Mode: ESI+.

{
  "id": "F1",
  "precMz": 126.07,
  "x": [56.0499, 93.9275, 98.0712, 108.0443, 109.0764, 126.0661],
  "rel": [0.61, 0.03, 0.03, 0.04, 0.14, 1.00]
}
No confident match or formula. RT = 7.7 min

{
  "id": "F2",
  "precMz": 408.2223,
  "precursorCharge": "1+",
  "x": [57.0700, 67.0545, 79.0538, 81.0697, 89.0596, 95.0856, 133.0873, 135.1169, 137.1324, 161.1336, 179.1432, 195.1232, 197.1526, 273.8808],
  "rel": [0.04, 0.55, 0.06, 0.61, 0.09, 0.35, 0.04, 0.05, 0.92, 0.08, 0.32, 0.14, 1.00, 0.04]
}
Fragments with one fitting formula: 137.1324 C10H17+, 135.1169 C10H15+, 95.0856 C7H11+, 89.0596 C4H9O2+, 81.0697 C6H9+, 79.0538 C6H7+, 67.0545 C5H7+. RT = 6.9 min

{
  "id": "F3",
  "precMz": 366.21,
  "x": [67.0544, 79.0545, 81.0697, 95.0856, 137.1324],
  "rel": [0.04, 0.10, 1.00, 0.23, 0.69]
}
Fragments with one fitting formula: 137.1324 C10H17+, 95.0856 C7H11+, 81.0697 C6H9+, 79.0545 C6H7+. RT = 7.6 min

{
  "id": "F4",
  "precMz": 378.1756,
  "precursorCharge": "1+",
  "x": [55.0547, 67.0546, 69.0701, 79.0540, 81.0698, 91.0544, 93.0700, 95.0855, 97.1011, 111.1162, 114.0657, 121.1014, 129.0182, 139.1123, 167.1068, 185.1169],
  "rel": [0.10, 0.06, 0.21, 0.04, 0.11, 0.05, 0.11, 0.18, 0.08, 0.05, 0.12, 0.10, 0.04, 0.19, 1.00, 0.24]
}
Fragments with one fitting formula: 167.1068 C10H15O2+, 121.1014 C9H13+, 97.1011 C7H13+, 95.0855 C7H11+, 93.0700 C7H9+, 81.0698 C6H9+, 69.0701 C5H9+, 67.0546 C5H7+. RT = 7.0 min

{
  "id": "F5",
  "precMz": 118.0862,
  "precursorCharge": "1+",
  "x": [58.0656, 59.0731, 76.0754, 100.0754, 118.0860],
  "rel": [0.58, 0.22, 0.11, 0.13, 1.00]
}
Fragments with one fitting formula: 100.0754 C5H10NO+, 76.0754 C3H10NO+. RT = 7.0 min

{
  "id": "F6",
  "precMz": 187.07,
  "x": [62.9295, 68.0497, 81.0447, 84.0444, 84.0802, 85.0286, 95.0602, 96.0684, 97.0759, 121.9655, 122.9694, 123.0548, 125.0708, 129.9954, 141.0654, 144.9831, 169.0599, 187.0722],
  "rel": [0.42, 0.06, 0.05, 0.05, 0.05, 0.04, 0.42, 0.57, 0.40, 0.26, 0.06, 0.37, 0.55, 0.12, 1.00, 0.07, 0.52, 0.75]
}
Fragments with one fitting formula: 125.0708 C6H9N2O+, 123.0548 C6H7N2O+, 97.0759 C5H9N2+, 95.0602 C5H7N2+, 84.0444 C4H6NO+, 81.0447 C4H5N2+, 68.0497 C4H6N+. RT = 7.3 min

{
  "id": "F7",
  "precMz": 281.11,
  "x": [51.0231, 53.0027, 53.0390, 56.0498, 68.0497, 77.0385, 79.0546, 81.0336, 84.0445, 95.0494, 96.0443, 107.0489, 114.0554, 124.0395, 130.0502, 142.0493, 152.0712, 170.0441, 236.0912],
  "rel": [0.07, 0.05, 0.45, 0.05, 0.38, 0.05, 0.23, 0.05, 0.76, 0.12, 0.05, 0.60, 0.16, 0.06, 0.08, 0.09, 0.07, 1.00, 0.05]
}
Fragments with one fitting formula: 130.0502 C5H8NO3+, 124.0395 C6H6NO2+, 114.0554 C5H8NO2+, 107.0489 C7H7O+, 95.0494 C6H7O+, 84.0445 C4H6NO+, 81.0336 C5H5O+, 79.0546 C6H7+, 77.0385 C6H5+, 68.0497 C4H6N+, 56.0498 C3H6N+, 53.0390 C4H5+, 51.0231 C4H3+. Often a marker: 84.0445 (glutamate or glutamine fragment); isomers are possible. RT = 7.0 min

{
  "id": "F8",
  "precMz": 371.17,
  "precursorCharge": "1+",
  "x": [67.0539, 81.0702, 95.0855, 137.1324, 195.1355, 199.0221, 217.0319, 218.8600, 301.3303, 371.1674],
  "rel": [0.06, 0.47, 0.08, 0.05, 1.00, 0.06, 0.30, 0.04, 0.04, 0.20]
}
Fragments with one fitting formula: 95.0855 C7H11+, 81.0702 C6H9+, 67.0539 C5H7+. RT = 7.6 min

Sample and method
Source: Homo sapiens
Mass spectrometer: Q Exactive
Clinical group: resistant hypertension patients
Material: urine
Method: pHILIC, Q Exactive, positive mode MS/MS
Smoking: NonSmoker
Extract: chloroform/methanol/water (1:3:1)
Study: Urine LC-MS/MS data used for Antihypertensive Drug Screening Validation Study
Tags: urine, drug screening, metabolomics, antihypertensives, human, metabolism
